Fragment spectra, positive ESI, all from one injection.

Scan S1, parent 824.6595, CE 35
{"mz_values": [509.384, 227.128, 771.613, 601.519, 507.368, 523.363, 591.498, 789.622, 95.085, 125.096, 109.101, 489.358, 493.389, 189.112, 97.101, 505.353, 483.369, 339.290, 533.384, 481.390, 761.593, 263.237, 726.560, 171.101, 121.101, 107.085, 279.232, 93.070], "intensity_values": [100, 80, 72, 61, 55, 39, 29, 24, 22, 21, 20, 18, 18, 17, 17, 17, 17, 14, 14, 13, 13, 12, 11, 11, 10, 10, 10, 10], "assignment": ["C30H53O6+", "C12H19O4+", "C48H83O7+ loss of 2 H2O + NH3", "C39H69O4+", "C30H51O6+", "C30H51O7+", "C37H67O5+", "C48H85O8+ loss of H2O + NH3", "C7H11+", "C8H13O+", "C8H13+", "", "C30H53O5+", "C9H17O4+", "C7H13+", "", "C28H51O6+", "C21H39O3+", "", "C29H53O5+", "C46H81O8+ loss of C2H9NO", "C18H31O+", "C42H78O9+•", "C9H15O3+", "", "C8H11+", "C18H31O2+", "C7H9+"]}
Best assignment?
Best ion formula, uncertain: C48H90NO9+. Elutes at 390 s.

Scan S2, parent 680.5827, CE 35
{"mz_values": [617.514, 339.290, 495.266, 353.269, 663.453, 89.060, 133.086, 607.390, 279.232, 551.328, 439.203, 383.142, 83.085, 177.112, 153.127, 327.078, 81.070, 87.044, 135.117, 109.101, 149.132, 95.085, 680.584, 79.054, 251.237, 409.899, 259.004, 499.884], "intensity_values": [100, 31, 23, 21, 19, 18, 12, 11, 10, 10, 9, 8, 7, 6, 6, 5, 5, 5, 4, 4, 4, 4, 3, 3, 3, 3, 3, 3], "assignment": ["C39H69O5+ loss of C2H9NO", "C21H39O3+", "", "C21H37O4+", "", "", "", "", "C18H31O2+", "", "", "", "C6H11+", "", "C10H17O+", "", "C6H9+", "C4H7O2+", "C10H15+", "C8H13+", "", "", "C41H78NO6+ precursor", "", "", "", "", ""]}
Annotation?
Best ion formula, uncertain: C41H78NO6+. Elutes at 390 s.

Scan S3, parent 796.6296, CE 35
{"mz_values": [523.363, 591.499, 227.128, 483.369, 505.353, 183.138, 761.595, 601.521, 481.390, 95.085, 125.096, 109.101, 279.232, 251.237, 313.274, 479.373, 189.112, 467.374, 97.101, 465.359, 169.158, 481.353, 573.489, 743.616, 339.290, 107.085, 261.221, 277.216], "intensity_values": [100, 92, 66, 50, 41, 38, 35, 28, 28, 21, 20, 20, 19, 19, 18, 18, 17, 15, 14, 12, 11, 11, 10, 10, 9, 9, 9, 9], "assignment": ["C30H51O7+", "C37H67O5+", "C12H19O4+", "C28H51O6+", "", "C11H19O2+", "C46H81O8+ loss of H2O + NH3", "C39H69O4+", "C29H53O5+", "C7H11+", "C8H13O+", "C8H13+", "C18H31O2+", "C17H31O+", "C19H37O3+", "C29H51O5+", "C9H17O4+", "C28H51O5+", "C7H13+", "C28H49O5+", "C11H21O+", "C28H49O6+", "C37H65O4+", "", "C21H39O3+", "C8H11+", "C18H29O+", "C18H29O2+"]}
Annotation?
Best ion formula, uncertain: C46H86NO9+. Elutes at 390 s.

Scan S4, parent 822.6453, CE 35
{"mz_values": [617.514, 523.363, 509.385, 227.128, 493.390, 787.607, 505.353, 279.232, 109.101, 95.085, 615.498, 169.122, 491.374, 277.216, 135.117, 97.101, 489.358, 89.060, 189.112, 599.504, 339.290, 125.096, 121.101, 261.221, 93.070, 107.085, 243.211, 133.086], "intensity_values": [100, 91, 72, 58, 57, 52, 43, 40, 34, 29, 26, 25, 24, 24, 22, 21, 20, 17, 15, 15, 14, 14, 14, 14, 12, 12, 11, 11], "assignment": ["C39H69O5+", "C30H51O7+", "C30H53O6+", "C12H19O4+", "C30H53O5+", "C48H83O8+ loss of H2O + NH3", "C30H49O6+", "C18H31O2+", "C8H13+", "C7H11+", "C39H67O5+", "C10H17O2+", "C30H51O5+", "C18H29O2+", "C10H15+", "C7H13+", "C30H49O5+", "", "C9H17O4+", "C39H67O4+", "C21H39O3+", "C8H13O+", "", "C18H29O+", "C7H9+", "C8H11+", "C18H27+", ""]}
Identity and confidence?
Best ion formula, uncertain: C48H88NO9+. Elutes at 390 s.

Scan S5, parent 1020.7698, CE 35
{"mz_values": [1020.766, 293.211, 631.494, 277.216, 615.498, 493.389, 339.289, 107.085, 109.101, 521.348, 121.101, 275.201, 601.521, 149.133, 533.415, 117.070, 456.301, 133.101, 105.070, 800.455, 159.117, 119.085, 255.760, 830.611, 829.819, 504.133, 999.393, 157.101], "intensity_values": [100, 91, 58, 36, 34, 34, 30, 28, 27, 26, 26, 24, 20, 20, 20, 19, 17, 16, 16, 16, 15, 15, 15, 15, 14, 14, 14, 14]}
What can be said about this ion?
Fragments with one fitting formula: 159.117 C12H15+, 157.101 C12H13+, 149.133 C11H17+, 119.085 C9H11+, 117.070 C9H9+, 109.101 C8H13+, 107.085 C8H11+, 105.070 C8H9+. No confident formula. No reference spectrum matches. Elutes at 391 s.

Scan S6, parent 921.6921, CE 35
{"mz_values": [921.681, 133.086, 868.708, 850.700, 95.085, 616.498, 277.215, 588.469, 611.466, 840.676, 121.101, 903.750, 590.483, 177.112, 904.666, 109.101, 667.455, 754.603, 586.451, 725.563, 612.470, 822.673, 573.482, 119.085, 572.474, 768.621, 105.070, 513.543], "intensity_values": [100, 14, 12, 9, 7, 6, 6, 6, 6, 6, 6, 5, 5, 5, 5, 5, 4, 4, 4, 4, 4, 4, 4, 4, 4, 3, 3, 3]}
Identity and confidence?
Losses from the precursor: NH3 to 904.666. Fragments with one fitting formula: 119.085 C9H11+, 109.101 C8H13+, 105.070 C8H9+, 95.085 C7H11+. No confident formula. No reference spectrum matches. Elutes at 391 s.

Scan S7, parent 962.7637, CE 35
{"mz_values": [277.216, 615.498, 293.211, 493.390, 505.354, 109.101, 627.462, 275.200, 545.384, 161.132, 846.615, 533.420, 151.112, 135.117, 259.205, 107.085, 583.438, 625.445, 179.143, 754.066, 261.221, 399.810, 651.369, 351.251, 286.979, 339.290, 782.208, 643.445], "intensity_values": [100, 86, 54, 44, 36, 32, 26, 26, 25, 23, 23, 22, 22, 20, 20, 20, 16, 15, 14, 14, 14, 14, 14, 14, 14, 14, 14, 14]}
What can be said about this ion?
Fragments with one fitting formula: 161.132 C12H17+, 151.112 C10H15O+, 135.117 C10H15+, 109.101 C8H13+, 107.085 C8H11+. No confident formula. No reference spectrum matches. Elutes at 392 s.

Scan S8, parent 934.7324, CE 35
{"mz_values": [293.211, 643.457, 277.216, 589.482, 605.477, 275.201, 865.689, 95.085, 587.469, 119.086, 135.117, 109.101, 863.677, 273.185, 505.351, 107.085, 313.274, 133.101, 105.070, 881.685, 131.085, 571.472, 625.443, 179.143, 543.372, 149.132, 95.049, 147.117], "intensity_values": [100, 47, 44, 37, 36, 32, 29, 24, 21, 17, 17, 16, 16, 15, 15, 14, 14, 13, 13, 13, 13, 12, 12, 11, 11, 11, 11, 11], "assignment": ["C18H29O3+", "", "C18H29O2+", "C37H65O5+", "C37H65O6+", "C18H27O2+", "", "C7H11+", "C37H63O5+", "C9H11+", "C10H15+", "C8H13+", "C55H91O7+ loss of H9NO3", "C18H25O2+", "C30H49O6+", "C8H11+", "C19H37O3+", "", "C8H9+", "C55H93O8+ loss of 2 H2O + NH3", "C10H11+", "C37H63O4+", "", "C12H19O+", "", "C11H17+", "C6H7O+", "C11H15+"]}
Which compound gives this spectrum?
Best ion formula, uncertain: C55H100NO10+. Elutes at 392 s.

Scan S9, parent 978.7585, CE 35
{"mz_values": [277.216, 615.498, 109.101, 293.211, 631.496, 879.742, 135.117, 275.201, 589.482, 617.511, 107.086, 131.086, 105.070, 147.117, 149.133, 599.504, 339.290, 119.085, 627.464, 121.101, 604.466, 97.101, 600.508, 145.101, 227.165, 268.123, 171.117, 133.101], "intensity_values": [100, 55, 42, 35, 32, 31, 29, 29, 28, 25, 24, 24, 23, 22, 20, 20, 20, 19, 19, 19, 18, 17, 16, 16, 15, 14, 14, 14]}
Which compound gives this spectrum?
Fragments with one fitting formula: 171.117 C13H15+, 149.133 C11H17+, 147.117 C11H15+, 145.101 C11H13+, 135.117 C10H15+, 131.086 C10H11+, 119.085 C9H11+, 109.101 C8H13+, 107.086 C8H11+, 105.070 C8H9+, 97.101 C7H13+. No confident formula. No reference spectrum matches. Elutes at 392 s.

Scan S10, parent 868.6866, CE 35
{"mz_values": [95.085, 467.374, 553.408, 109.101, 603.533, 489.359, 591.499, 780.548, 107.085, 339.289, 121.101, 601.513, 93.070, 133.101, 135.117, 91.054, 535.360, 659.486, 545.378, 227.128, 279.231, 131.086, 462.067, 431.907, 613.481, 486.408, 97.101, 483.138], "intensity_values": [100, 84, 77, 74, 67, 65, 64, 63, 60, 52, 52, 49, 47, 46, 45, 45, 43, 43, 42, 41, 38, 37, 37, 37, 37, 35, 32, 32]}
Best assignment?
Fragments with one fitting formula: 135.117 C10H15+, 131.086 C10H11+, 109.101 C8H13+, 107.085 C8H11+, 97.101 C7H13+, 95.085 C7H11+, 93.070 C7H9+, 91.054 C7H7+. No confident formula. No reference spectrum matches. Elutes at 393 s.

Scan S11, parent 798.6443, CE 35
{"mz_values": [483.369, 507.368, 227.128, 575.503, 745.598, 489.358, 125.096, 97.101, 189.112, 95.085, 263.237, 109.101, 313.274, 467.374, 107.085, 171.101, 119.085, 93.070, 135.080, 245.138, 245.226, 481.351, 105.069, 684.133, 509.382, 397.310, 525.369, 523.480], "intensity_values": [100, 90, 76, 51, 44, 28, 27, 20, 19, 19, 16, 14, 13, 11, 9, 8, 5, 5, 5, 5, 5, 4, 4, 4, 3, 3, 3, 3], "assignment": ["C28H51O6+", "", "C12H19O4+", "C37H67O4+", "C46H81O7+ loss of 2 H2O + NH3", "", "C8H13O+", "C7H13+", "C9H17O4+", "C7H11+", "C18H31O+", "C8H13+", "C19H37O3+", "C28H51O5+", "C8H11+", "C9H15O3+", "C9H11+", "C7H9+", "C9H11O+", "C12H21O5+", "C18H29+", "C28H49O6+", "", "", "", "", "", ""]}
Which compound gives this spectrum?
Best ion formula, uncertain: C46H88NO9+. (p = 0.69). Elutes at 393 s.

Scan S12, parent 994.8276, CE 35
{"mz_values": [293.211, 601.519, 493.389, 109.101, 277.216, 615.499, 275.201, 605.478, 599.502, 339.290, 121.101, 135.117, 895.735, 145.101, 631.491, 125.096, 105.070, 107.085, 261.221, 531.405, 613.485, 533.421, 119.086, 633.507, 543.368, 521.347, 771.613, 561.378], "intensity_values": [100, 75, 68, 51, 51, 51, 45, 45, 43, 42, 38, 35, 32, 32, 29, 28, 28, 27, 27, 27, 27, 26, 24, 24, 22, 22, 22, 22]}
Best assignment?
Fragments with one fitting formula: 145.101 C11H13+, 135.117 C10H15+, 119.086 C9H11+, 109.101 C8H13+, 107.085 C8H11+, 105.070 C8H9+. No confident formula. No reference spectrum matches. The spectrum may be mixed. Elutes at 393 s.

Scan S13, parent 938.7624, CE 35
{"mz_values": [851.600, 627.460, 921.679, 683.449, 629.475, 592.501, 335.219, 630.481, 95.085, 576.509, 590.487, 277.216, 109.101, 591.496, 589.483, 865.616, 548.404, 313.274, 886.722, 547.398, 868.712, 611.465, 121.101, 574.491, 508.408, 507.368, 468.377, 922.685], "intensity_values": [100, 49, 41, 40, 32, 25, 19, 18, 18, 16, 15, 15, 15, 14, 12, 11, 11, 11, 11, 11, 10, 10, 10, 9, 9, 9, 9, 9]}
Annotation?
Fragments with one fitting formula: 109.101 C8H13+, 95.085 C7H11+. No confident formula. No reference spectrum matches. Elutes at 395 s.

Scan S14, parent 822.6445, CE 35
{"mz_values": [617.514, 523.363, 787.608, 227.128, 509.384, 183.138, 491.374, 251.237, 279.232, 493.389, 505.353, 95.085, 125.096, 169.159, 339.290, 109.101, 481.388, 97.101, 135.117, 495.369, 189.112, 107.085, 89.060, 121.101, 93.070, 261.222, 277.216, 297.242], "intensity_values": [100, 92, 69, 68, 55, 48, 25, 25, 21, 20, 19, 18, 15, 15, 14, 13, 13, 13, 13, 13, 12, 12, 12, 11, 10, 9, 9, 8], "assignment": ["C39H69O5+", "C30H51O7+", "C48H83O8+ loss of H2O + NH3", "C12H19O4+", "C30H53O6+", "C11H19O2+", "C30H51O5+", "C17H31O+", "C18H31O2+", "C30H53O5+", "C30H49O6+", "C7H11+", "C8H13O+", "C11H21O+", "C21H39O3+", "C8H13+", "C29H53O5+", "C7H13+", "C10H15+", "C29H51O6+", "C9H17O4+", "C8H11+", "", "", "C7H9+", "C18H29O+", "C18H29O2+", "C18H33O3+"]}
Annotation?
Best ion formula, uncertain: C48H88NO9+. Elutes at 396 s.

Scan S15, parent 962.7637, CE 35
{"mz_values": [277.216, 615.499, 627.462, 293.212, 545.384, 505.353, 909.719, 533.421, 275.201, 631.495, 493.389, 832.596, 605.479, 617.514, 259.205, 133.101, 121.101, 645.469, 339.290, 599.504, 107.085, 151.112, 891.705, 589.484, 109.101, 163.148, 643.457, 147.116], "intensity_values": [100, 90, 41, 30, 25, 22, 21, 20, 19, 18, 17, 17, 16, 16, 16, 15, 14, 14, 14, 14, 14, 13, 13, 13, 11, 11, 11, 11], "assignment": ["C18H29O2+", "C39H67O5+", "", "C18H29O3+", "C33H53O6+", "C30H49O6+", "C57H97O8+ loss of 2 H2O + NH3", "C33H57O5+", "C18H27O2+", "C39H67O6+", "C30H53O5+", "", "C37H65O6+", "C39H69O5+", "C18H27O+", "", "", "C39H65O7+", "C21H39O3+", "C39H67O4+", "C8H11+", "C10H15O+", "C57H95O7+ loss of H9NO3", "C37H65O5+", "C8H13+", "C12H19+", "", "C11H15+"]}
What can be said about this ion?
Best ion formula, uncertain: C57H104NO10+. Elutes at 396 s.

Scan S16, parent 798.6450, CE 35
{"mz_values": [507.368, 227.128, 483.369, 575.503, 745.598, 489.358, 467.374, 125.096, 109.101, 491.374, 263.237, 189.112, 97.101, 95.085, 313.274, 171.102, 763.601, 415.322, 245.227, 593.508, 524.368, 525.370, 245.139, 107.085, 121.101, 123.117, 727.586, 591.499], "intensity_values": [100, 58, 56, 49, 45, 29, 23, 18, 16, 15, 15, 14, 12, 11, 10, 8, 7, 6, 6, 6, 5, 5, 5, 5, 4, 4, 4, 4], "assignment": ["", "C12H19O4+", "C28H51O6+", "C37H67O4+", "C46H81O7+ loss of 2 H2O + NH3", "", "C28H51O5+", "C8H13O+", "C8H13+", "", "C18H31O+", "C9H17O4+", "C7H13+", "C7H11+", "C19H37O3+", "C9H15O3+", "", "C27H43O3+", "C18H29+", "", "", "", "C12H21O5+", "C8H11+", "", "", "", ""]}
Best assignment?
Best ion formula, uncertain: C46H88NO9+. (p = 0.69). Elutes at 396 s.

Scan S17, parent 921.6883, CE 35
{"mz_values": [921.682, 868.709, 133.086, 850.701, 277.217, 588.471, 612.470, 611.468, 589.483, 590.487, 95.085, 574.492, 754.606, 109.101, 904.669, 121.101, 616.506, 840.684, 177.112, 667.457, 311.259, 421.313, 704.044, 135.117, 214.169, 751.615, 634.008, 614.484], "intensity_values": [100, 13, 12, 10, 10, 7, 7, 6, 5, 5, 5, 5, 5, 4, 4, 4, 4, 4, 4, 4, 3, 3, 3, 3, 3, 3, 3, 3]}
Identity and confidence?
Fragments with one fitting formula: 135.117 C10H15+, 109.101 C8H13+, 95.085 C7H11+. No confident formula. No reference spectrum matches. Elutes at 398 s.

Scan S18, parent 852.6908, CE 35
{"mz_values": [509.385, 507.368, 227.128, 771.614, 601.518, 493.390, 533.385, 789.622, 591.496, 575.502, 339.290, 517.392, 95.086, 852.697, 109.101, 121.101, 524.366, 489.358, 582.002, 521.383, 382.663, 510.382, 535.393, 571.271, 107.085, 125.096, 483.447, 133.101], "intensity_values": [100, 94, 84, 64, 58, 56, 44, 36, 30, 29, 26, 25, 25, 19, 19, 18, 16, 15, 15, 14, 14, 13, 13, 13, 13, 13, 12, 12], "assignment": ["C30H53O6+", "C30H51O6+", "C12H19O4+", "C48H83O7+ loss of C2H11NO2", "C39H69O4+", "C30H53O5+", "", "C48H85O8+ loss of C2H9NO", "C37H67O5+", "C37H67O4+", "C21H39O3+", "", "C7H11+", "C50H94NO9+ precursor", "C8H13+", "", "", "", "", "C31H53O6+", "", "", "", "", "C8H11+", "C8H13O+", "", ""]}
What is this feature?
Best ion formula, uncertain: C50H94NO9+. (p = 0.65). Elutes at 398 s.

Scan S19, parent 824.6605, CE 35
{"mz_values": [507.369, 227.128, 509.384, 771.614, 601.519, 493.390, 189.112, 109.101, 533.384, 489.359, 125.096, 789.622, 97.101, 95.085, 263.237, 591.500, 107.085, 517.389, 121.101, 491.373, 135.117, 575.505, 171.102, 339.290, 761.593, 245.139, 245.226, 619.520], "intensity_values": [100, 98, 77, 66, 65, 38, 24, 22, 21, 21, 21, 21, 20, 19, 17, 16, 14, 13, 12, 11, 11, 10, 10, 10, 9, 9, 9, 8], "assignment": ["C30H51O6+", "C12H19O4+", "C30H53O6+", "C48H83O7+ loss of 2 H2O + NH3", "C39H69O4+", "C30H53O5+", "C9H17O4+", "C8H13+", "", "", "C8H13O+", "C48H85O8+ loss of H2O + NH3", "C7H13+", "C7H11+", "C18H31O+", "C37H67O5+", "C8H11+", "", "", "C30H51O5+", "C10H15+", "C37H67O4+", "C9H15O3+", "C21H39O3+", "C46H81O8+ loss of C2H9NO", "C12H21O5+", "C18H29+", ""]}
What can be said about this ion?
Best ion formula, uncertain: C48H90NO9+. Elutes at 399 s.

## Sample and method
Sample origin: Homo sapiens
Acquired on: Obitrap ID-X Tribrid
Run details: clinical group: deceased body donor; time: 2-10 days (fresh, pre-placement); decomposition stage: Fresh; method: reversed-phase C18, positive ESI, lipidomics; material: tibial bone
Title: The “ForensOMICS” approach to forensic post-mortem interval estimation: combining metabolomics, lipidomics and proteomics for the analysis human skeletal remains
